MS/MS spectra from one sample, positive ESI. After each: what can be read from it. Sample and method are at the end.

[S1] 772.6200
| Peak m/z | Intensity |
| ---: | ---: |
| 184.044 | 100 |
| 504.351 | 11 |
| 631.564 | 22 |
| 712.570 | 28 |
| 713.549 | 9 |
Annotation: Best ion formula, uncertain: C44H87NO7P+. This scan alone may not settle the call. RT 22.7 min.

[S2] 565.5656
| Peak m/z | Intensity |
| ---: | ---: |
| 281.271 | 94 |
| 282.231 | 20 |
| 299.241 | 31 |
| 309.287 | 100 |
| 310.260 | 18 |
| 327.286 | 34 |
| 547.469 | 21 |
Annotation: Ion formula C36H73N2O2+; adduct and structure open. This scan alone may not settle the call. RT 22.8 min.

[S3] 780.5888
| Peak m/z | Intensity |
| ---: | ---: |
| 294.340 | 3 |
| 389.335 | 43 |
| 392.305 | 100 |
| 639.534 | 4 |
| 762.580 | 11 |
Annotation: Likely the lipid PE 40:3 (C45H84NO8P, [M+H-H2O]+). (p = 0.81). RT 22.7 min.

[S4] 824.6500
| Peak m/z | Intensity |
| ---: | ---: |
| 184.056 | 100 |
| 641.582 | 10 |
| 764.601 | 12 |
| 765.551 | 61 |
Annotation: Best ion formula, uncertain: C48H91NO7P+. This scan alone may not settle the call. RT 22.6 min.

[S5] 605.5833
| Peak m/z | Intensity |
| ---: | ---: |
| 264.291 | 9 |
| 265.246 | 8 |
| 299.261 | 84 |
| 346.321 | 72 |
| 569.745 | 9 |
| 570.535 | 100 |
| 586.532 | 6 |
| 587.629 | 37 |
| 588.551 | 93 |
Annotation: Reads as inorganic or metal-containing ion. This scan alone may not settle the call. (p = 0.78). RT 22.8 min.

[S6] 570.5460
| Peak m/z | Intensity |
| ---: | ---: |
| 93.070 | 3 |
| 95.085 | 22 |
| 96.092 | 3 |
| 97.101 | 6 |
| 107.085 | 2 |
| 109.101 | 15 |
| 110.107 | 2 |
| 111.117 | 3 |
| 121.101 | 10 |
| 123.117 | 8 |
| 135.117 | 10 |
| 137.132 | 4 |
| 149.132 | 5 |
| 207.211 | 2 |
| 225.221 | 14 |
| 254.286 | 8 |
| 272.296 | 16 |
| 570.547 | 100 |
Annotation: By mass alone: 135.117 C10H15+, 123.117 C9H15+, 121.101 C9H13+, 109.101 C8H13+, 95.085 C7H11+. RT 22.6 min.

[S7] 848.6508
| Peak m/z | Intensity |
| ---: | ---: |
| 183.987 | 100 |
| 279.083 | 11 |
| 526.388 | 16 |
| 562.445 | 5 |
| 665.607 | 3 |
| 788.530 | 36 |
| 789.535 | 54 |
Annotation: Best ion formula, uncertain: C50H91NO7P+. This scan alone may not settle the call. RT 22.7 min.

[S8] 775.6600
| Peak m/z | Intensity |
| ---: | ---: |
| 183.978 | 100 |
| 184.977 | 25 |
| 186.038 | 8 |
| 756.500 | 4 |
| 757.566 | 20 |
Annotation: Best ion formula, uncertain: C44H90N2O6P+. What was isolated is the M+2 isotope of that ion. RT 22.7 min.

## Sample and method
Sample origin: Homo sapiens
Acquired on: LTQ Velos ETD
Study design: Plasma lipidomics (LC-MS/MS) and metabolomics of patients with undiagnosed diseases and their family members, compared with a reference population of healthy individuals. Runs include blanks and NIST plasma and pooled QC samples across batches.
Method: LC-MS/MS lipidomics, positive mode
Material: blood plasma
Clinical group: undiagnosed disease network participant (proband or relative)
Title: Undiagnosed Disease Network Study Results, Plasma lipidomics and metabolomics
